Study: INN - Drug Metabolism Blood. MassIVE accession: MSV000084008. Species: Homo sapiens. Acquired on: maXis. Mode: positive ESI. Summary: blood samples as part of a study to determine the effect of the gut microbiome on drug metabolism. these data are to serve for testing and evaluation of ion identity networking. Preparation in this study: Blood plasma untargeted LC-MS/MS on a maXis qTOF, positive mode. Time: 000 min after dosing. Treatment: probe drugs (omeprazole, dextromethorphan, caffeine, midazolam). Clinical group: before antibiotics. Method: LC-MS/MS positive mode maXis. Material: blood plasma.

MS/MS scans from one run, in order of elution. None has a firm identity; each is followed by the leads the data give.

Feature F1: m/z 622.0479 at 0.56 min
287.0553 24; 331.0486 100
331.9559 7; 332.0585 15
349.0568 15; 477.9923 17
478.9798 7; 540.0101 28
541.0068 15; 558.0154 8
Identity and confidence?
Candidate ion formulas, none certain: C28H16NO16+ (score 0.49, explains 93%).

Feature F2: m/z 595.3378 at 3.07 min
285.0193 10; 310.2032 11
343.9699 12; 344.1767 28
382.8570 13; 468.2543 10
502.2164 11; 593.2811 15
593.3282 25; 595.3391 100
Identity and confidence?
Best ion formula, uncertain: C33H45N4O6+. The selected precursor is its M+2 isotope peak.

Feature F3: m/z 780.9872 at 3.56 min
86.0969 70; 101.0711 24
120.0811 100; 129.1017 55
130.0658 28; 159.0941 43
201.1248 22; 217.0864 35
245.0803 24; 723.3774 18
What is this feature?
Fragments with one fitting formula: 101.0711 C4H9N2O+, 86.0969 C5H12N+. Often a marker: 86.0969 (leucine or isoleucine immonium); isomers are possible.

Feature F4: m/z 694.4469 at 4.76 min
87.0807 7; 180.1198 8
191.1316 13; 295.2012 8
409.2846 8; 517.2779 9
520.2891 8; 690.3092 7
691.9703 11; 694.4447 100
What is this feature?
No annotation.

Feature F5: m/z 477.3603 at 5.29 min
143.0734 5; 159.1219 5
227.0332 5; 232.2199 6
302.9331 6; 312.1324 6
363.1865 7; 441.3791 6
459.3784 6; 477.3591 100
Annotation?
Best ion formula, uncertain: C29H49O5+. This scan alone may not settle the call.

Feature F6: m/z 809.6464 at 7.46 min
86.0961 6 C5H12N+; 146.9836 12 C4H4O4P+
184.0742 100; 185.0775 11
200.9517 6; 226.9536 11
626.5767 13; 751.5741 9 C43H80N2O6P+
807.5701 7; 807.6402 7
Which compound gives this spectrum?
Tentatively the lipid SM 42:4;O2 (C47H89N2O6P, [M+H]+). This scan alone may not settle the call. Confidence 0.66.
